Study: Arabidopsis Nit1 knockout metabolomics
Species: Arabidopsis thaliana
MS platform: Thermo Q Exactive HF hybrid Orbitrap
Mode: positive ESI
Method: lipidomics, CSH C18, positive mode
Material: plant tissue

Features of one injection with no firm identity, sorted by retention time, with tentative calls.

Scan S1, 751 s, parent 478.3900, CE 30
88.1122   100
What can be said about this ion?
Best ion formula, uncertain: C29H52NO4+. Likely class: Steroids and steroid derivatives. A better scan would help confirm this. (p = 0.90).
Peaks: 88.1122 C5H14N+

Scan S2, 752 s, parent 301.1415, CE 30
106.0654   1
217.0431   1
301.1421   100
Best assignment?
Best ion formula, uncertain: C16H22NaO4+. A better scan would help confirm this.

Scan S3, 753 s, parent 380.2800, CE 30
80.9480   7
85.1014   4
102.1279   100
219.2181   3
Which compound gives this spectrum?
Best ion formula, uncertain: C22H38NO4+. (p = 0.82).
Peaks: 102.1279 C6H16N+

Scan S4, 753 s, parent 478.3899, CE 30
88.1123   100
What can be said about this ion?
Composition C29H52NO4+; not identified further. Likely class: Steroids and steroid derivatives. A better scan would help confirm this. (p = 0.90).
Peaks: 88.1123 C5H14N+

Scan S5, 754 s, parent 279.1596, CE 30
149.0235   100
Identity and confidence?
Tentatively Dibutyl phthalate, CCCCOC(=O)c1ccccc1C(=O)OCCCC or a related isomer (C16H22O4, [M+H]+). Likely class: Benzene and substituted derivatives. (p = 0.64).
Chance of each structure for C16H22O4 [M+H]+: 47% Dibutyl phthalate, CCCCOC(=O)c1ccccc1C(=O)OCCCC; 7% Diisobutyl phthalate, CC(C)COC(=O)c1ccccc1C(=O)OCC(C)C; 5% Octyl hydrogen phthalate, CCCCCCCCOC(=O)c1ccccc1C(=O)O; 4% MEHP, CCCCC(CC)COC(=O)c1ccccc1C(=O)O; 37% not listed
Peaks: 149.0235 C8H5O3+ (C8H18O lost)

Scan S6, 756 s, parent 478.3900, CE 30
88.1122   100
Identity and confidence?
Composition C29H52NO4+; not identified further. Likely class: Steroids and steroid derivatives. A better scan would help confirm this. (p = 0.91).
Peaks: 88.1122 C5H14N+

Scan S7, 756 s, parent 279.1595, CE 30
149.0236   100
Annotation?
Tentatively Dibutyl phthalate, CCCCOC(=O)c1ccccc1C(=O)OCCCC or a related isomer (C16H22O4, [M+H]+). Likely class: Benzene and substituted derivatives. (p = 0.64).
Chance of each structure for C16H22O4 [M+H]+: 48% Dibutyl phthalate, CCCCOC(=O)c1ccccc1C(=O)OCCCC; 6% Diisobutyl phthalate, CC(C)COC(=O)c1ccccc1C(=O)OCC(C)C; 5% Octyl hydrogen phthalate, CCCCCCCCOC(=O)c1ccccc1C(=O)O; 3% MEHP, CCCCC(CC)COC(=O)c1ccccc1C(=O)O; 38% not listed
Peaks: 149.0236 C8H5O3+ (C8H18O lost)

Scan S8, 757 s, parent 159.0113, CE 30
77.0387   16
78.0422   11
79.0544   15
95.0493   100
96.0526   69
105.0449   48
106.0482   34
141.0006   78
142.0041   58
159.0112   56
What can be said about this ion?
[M+H]+ of C6H6O3S: Benzenesulfonic acid, O=S(=O)(O)c1ccccc1.

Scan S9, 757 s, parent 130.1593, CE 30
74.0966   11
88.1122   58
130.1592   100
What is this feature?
Composition C8H20N+; not identified further. Likely class: Organonitrogen compounds. (p = 1.00).
Peaks: 130.1592 C8H20N+ precursor; 88.1122 C5H14N+ (C3H6 lost); 74.0966 C4H12N+ (C4H8 lost)

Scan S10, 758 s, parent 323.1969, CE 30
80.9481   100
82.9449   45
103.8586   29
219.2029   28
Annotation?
Best ion formula, uncertain: C17H27N2O4+. Some main peaks are unassigned, so the spectrum may be mixed.

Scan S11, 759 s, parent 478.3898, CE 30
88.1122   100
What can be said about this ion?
Best ion formula, uncertain: C29H52NO4+. Likely class: Steroids and steroid derivatives. (p = 0.89).
Peaks: 88.1122 C5H14N+

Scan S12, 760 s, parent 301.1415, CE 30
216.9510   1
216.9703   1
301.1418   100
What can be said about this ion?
Best ion formula, uncertain: C16H22NaO4+. A better scan would help confirm this.

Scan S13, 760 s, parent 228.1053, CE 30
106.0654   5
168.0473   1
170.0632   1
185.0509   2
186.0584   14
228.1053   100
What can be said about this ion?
Mass differences fit C3H6 to 186.0584. Tentative formulas, best first: C11H18NO2S+ (89% of fragment height). If right, neutral C11H17NO2S, [M+H]+. Assuming C11H18NO2S+: fragment formulas: 186.0584 C8H12NO2S+, 170.0632 C8H12NOS+, 168.0473 C8H10NOS+, 106.0654 C7H8N+. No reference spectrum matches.

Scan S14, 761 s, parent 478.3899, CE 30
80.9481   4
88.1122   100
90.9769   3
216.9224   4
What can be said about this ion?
Best ion formula, uncertain: C29H52NO4+. (p = 0.88).
Peaks: 88.1122 C5H14N+

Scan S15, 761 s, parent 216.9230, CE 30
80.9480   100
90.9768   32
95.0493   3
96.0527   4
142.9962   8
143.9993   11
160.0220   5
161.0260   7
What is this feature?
Reads as salt cluster ion (C2O2ClF3Na3+). (p = 0.97)
